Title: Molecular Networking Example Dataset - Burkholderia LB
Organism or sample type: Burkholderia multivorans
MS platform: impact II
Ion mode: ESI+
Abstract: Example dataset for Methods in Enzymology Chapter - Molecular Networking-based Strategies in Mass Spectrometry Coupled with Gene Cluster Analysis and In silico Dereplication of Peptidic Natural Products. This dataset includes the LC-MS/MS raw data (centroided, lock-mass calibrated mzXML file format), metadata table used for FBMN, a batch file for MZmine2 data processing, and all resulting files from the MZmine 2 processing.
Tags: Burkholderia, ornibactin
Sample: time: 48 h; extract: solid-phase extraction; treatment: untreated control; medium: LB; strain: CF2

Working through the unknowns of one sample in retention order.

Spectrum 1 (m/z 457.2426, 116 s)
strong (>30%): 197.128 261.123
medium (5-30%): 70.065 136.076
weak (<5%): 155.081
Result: Tentatively Mabetailiamide, CC(C)C1NC(=O)C2CCCN2C(=O)C(Cc2ccc(O)cc2)NC(=O)C2CCCN2C1=O or a related isomer (C24H32N4O5, [M+H]+).
Structure candidates for C24H32N4O5 [M+H]+, most likely first: Mabetailiamide, CC(C)C1NC(=O)C2CCCN2C(=O)C(Cc2ccc(O)cc2)NC(=O)C2CCCN2C1=O: 59% | something else: 41%
Fragment ions: 261.123: C14H17N2O3+ | 197.128: C10H17N2O2+ | 155.081: C7H11N2O2+ | 136.076: C8H10NO+ | 70.065: C4H8N+

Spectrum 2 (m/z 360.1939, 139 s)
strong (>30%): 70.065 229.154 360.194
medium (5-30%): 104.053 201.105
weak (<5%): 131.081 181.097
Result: Ion C16H30N3O4S+, likely [M+H]+ of C16H29N3O4S; structure open.
Structure candidates for C16H29N3O4S [M+H]+, most likely first: Met-Pro-Leu, CSCCC(N)C(=O)N1CCCC1C(=O)NC(CC(C)C)C(=O)O: 20% | Met-Pro-Ile, CCC(C)C(NC(=O)C1CCCN1C(=O)C(N)CCSC)C(=O)O: 17% | something else: 63%
Fragment ions: 360.194: precursor | 229.154: C11H21N2O3+ | 201.105: C9H17N2OS+ | 181.097: C9H13N2O2+ | 104.053: C4H10NS+ | 70.065: C4H8N+

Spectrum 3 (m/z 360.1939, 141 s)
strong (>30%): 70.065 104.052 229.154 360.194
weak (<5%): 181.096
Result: Tentatively Met-Pro-Ile, CCC(C)C(NC(=O)C1CCCN1C(=O)C(N)CCSC)C(=O)O or a related isomer (C16H29N3O4S, [M+H]+).
Structure candidates for C16H29N3O4S [M+H]+, most likely first: Met-Pro-Ile, CCC(C)C(NC(=O)C1CCCN1C(=O)C(N)CCSC)C(=O)O: 37% | Met-Pro-Leu, CSCCC(N)C(=O)N1CCCC1C(=O)NC(CC(C)C)C(=O)O: 21% | something else: 42%
Fragment ions: 360.194: precursor | 229.154: C11H21N2O3+ | 181.096: C9H13N2O2+ | 104.052: C4H10NS+ | 70.065: C4H8N+

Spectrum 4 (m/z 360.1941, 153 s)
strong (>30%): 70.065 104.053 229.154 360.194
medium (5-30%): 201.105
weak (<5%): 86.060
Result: Tentatively Met-Pro-Ile, CCC(C)C(NC(=O)C1CCCN1C(=O)C(N)CCSC)C(=O)O or a related isomer (C16H29N3O4S, [M+H]+).
Structure candidates for C16H29N3O4S [M+H]+, most likely first: Met-Pro-Ile, CCC(C)C(NC(=O)C1CCCN1C(=O)C(N)CCSC)C(=O)O: 55% | Met-Pro-Leu, CSCCC(N)C(=O)N1CCCC1C(=O)NC(CC(C)C)C(=O)O: 16% | something else: 29%
Fragment ions: 360.194: precursor | 229.154: C11H21N2O3+ | 201.105: C9H17N2OS+ | 104.053: C4H10NS+ | 86.060: C4H8NO+ | 70.065: C4H8N+

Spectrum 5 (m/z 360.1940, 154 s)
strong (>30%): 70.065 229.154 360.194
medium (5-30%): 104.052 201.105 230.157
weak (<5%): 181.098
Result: Ion C16H30N3O4S+, likely [M+H]+ of C16H29N3O4S; structure open.
Structure candidates for C16H29N3O4S [M+H]+, most likely first: Met-Pro-Leu, CSCCC(N)C(=O)N1CCCC1C(=O)NC(CC(C)C)C(=O)O: 20% | Met-Pro-Ile, CCC(C)C(NC(=O)C1CCCN1C(=O)C(N)CCSC)C(=O)O: 17% | something else: 63%
Fragment ions: 360.194: precursor | 229.154: C11H21N2O3+ | 201.105: C9H17N2OS+ | 181.098: C9H13N2O2+ | 104.052: C4H10NS+ | 70.065: C4H8N+

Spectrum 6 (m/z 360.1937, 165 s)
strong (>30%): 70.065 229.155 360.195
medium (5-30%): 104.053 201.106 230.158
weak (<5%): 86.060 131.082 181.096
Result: Ion C16H30N3O4S+, likely [M+H]+ of C16H29N3O4S; structure open.
Structure candidates for C16H29N3O4S [M+H]+, most likely first: Met-Pro-Leu, CSCCC(N)C(=O)N1CCCC1C(=O)NC(CC(C)C)C(=O)O: 20% | Met-Pro-Ile, CCC(C)C(NC(=O)C1CCCN1C(=O)C(N)CCSC)C(=O)O: 17% | something else: 63%
Fragment ions: 360.195: precursor | 229.155: C11H21N2O3+ | 201.106: C9H17N2OS+ | 181.096: C9H13N2O2+ | 104.053: C4H10NS+ | 86.060: C4H8NO+ | 70.065: C4H8N+

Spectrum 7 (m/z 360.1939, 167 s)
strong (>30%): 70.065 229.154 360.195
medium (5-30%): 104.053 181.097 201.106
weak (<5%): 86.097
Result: Ion C16H30N3O4S+, likely [M+H]+ of C16H29N3O4S; structure open.
Structure candidates for C16H29N3O4S [M+H]+, most likely first: Met-Pro-Leu, CSCCC(N)C(=O)N1CCCC1C(=O)NC(CC(C)C)C(=O)O: 20% | Met-Pro-Ile, CCC(C)C(NC(=O)C1CCCN1C(=O)C(N)CCSC)C(=O)O: 17% | something else: 63%
Fragment ions: 360.195: precursor | 229.154: C11H21N2O3+ | 201.106: C9H17N2OS+ | 181.097: C9H13N2O2+ | 104.053: C4H10NS+ | 86.097: C5H12N+ | 70.065: C4H8N+

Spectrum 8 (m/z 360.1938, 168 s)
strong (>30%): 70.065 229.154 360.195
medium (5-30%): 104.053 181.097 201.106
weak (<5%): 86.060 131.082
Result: Ion C16H30N3O4S+, likely [M+H]+ of C16H29N3O4S; structure open.
Structure candidates for C16H29N3O4S [M+H]+, most likely first: Met-Pro-Leu, CSCCC(N)C(=O)N1CCCC1C(=O)NC(CC(C)C)C(=O)O: 20% | Met-Pro-Ile, CCC(C)C(NC(=O)C1CCCN1C(=O)C(N)CCSC)C(=O)O: 17% | something else: 63%
Fragment ions: 360.195: precursor | 229.154: C11H21N2O3+ | 201.106: C9H17N2OS+ | 181.097: C9H13N2O2+ | 104.053: C4H10NS+ | 86.060: C4H8NO+ | 70.065: C4H8N+

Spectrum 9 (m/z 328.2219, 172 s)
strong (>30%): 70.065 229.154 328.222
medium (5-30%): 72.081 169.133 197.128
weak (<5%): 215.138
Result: Tentatively Diprotin B, CC(C)CC(NC(=O)C1CCCN1C(=O)C(N)C(C)C)C(=O)O or a related isomer (C16H29N3O4, [M+H]+).
Structure candidates for C16H29N3O4 [M+H]+, most likely first: Diprotin B, CC(C)CC(NC(=O)C1CCCN1C(=O)C(N)C(C)C)C(=O)O: 30% | CCC(C)C(NC(=O)C1CCCN1C(=O)C(N)C(C)C)C(=O)O: 11% | something else: 59%
Fragment ions: 328.222: precursor | 229.154: C11H21N2O3+ | 197.128: C10H17N2O2+ | 169.133: C9H17N2O+ | 72.081: C4H10N+ | 70.065: C4H8N+

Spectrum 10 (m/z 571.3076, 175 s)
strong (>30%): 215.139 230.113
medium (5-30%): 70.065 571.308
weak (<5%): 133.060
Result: Tentative composition C25H43N6O9+.
Fragment ions: 571.308: precursor | 230.113: C9H16N3O4+ | 215.139: C10H19N2O3+ | 133.060: C4H9N2O3+ | 70.065: C4H8N+

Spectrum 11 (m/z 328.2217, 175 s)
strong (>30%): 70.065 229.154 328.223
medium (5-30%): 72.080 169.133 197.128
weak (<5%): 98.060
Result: Tentatively Diprotin B, CC(C)CC(NC(=O)C1CCCN1C(=O)C(N)C(C)C)C(=O)O or a related isomer (C16H29N3O4, [M+H]+).
Structure candidates for C16H29N3O4 [M+H]+, most likely first: Diprotin B, CC(C)CC(NC(=O)C1CCCN1C(=O)C(N)C(C)C)C(=O)O: 30% | CCC(C)C(NC(=O)C1CCCN1C(=O)C(N)C(C)C)C(=O)O: 11% | something else: 59%
Fragment ions: 328.223: precursor | 229.154: C11H21N2O3+ | 197.128: C10H17N2O2+ | 169.133: C9H17N2O+ | 72.080: C4H10N+ | 70.065: C4H8N+

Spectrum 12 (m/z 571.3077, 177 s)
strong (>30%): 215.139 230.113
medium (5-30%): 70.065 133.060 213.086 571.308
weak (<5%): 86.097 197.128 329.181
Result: Ion C25H43N6O9+, likely [M+H]+ of C25H42N6O9; structure open.
Structure candidates for C25H42N6O9 [M+H]+, most likely first: CCC(C)C(NC(=O)C(N)CCC(=O)O)C(=O)NC(C(=O)N1CCCC1C(=O)NC(CC(N)=O)C(=O)O)C(C)C: 13% | something else: 87%
Fragment ions: 571.308: precursor | 230.113: C9H16N3O4+ | 215.139: C10H19N2O3+ | 133.060: C4H9N2O3+ | 70.065: C4H8N+

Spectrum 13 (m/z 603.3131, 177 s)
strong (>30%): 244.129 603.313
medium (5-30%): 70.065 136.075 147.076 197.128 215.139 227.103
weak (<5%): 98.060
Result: Likely CC(C)C(N)C(=O)N1CCCC1C(=O)NC(Cc1ccc(O)cc1)C(=O)N1CCCC1C(=O)NC(CCC(N)=O)C(=O)O or a close isomer (C29H42N6O8, [M+H]+).
Structure candidates for C29H42N6O8 [M+H]+, most likely first: CC(C)C(N)C(=O)N1CCCC1C(=O)NC(Cc1ccc(O)cc1)C(=O)N1CCCC1C(=O)NC(CCC(N)=O)C(=O)O: 76% | something else: 24%
Fragment ions: 603.313: precursor | 244.129: C10H18N3O4+ | 215.139: C10H19N2O3+ | 197.128: C10H17N2O2+ | 147.076: C5H11N2O3+ | 136.075: C8H10NO+ | 70.065: C4H8N+

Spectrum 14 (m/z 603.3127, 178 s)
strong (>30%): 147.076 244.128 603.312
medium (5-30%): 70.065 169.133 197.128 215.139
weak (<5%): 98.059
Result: Tentatively CC(C)C(N)C(=O)N1CCCC1C(=O)NC(Cc1ccc(O)cc1)C(=O)N1CCCC1C(=O)NC(CCC(N)=O)C(=O)O or a related isomer (C29H42N6O8, [M+H]+).
Structure candidates for C29H42N6O8 [M+H]+, most likely first: CC(C)C(N)C(=O)N1CCCC1C(=O)NC(Cc1ccc(O)cc1)C(=O)N1CCCC1C(=O)NC(CCC(N)=O)C(=O)O: 35% | CC(C)C(NC(=O)C1CCCN1)C(=O)NC(Cc1ccc(O)cc1)C(=O)N1CCCC1C(=O)NC(CCC(N)=O)C(=O)O (in silico): 3% | something else: 62%
Fragment ions: 603.312: precursor | 244.128: C10H18N3O4+ | 215.139: C10H19N2O3+ | 197.128: C10H17N2O2+ | 169.133: C9H17N2O+ | 147.076: C5H11N2O3+ | 70.065: C4H8N+

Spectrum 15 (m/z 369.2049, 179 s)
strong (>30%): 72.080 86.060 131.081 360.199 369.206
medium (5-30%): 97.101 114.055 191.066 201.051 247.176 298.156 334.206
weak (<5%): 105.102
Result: By mass alone: 105.102 C4H13N2O+, 97.101 C7H13+, 86.060 C4H8NO+, 72.080 C4H10N+.
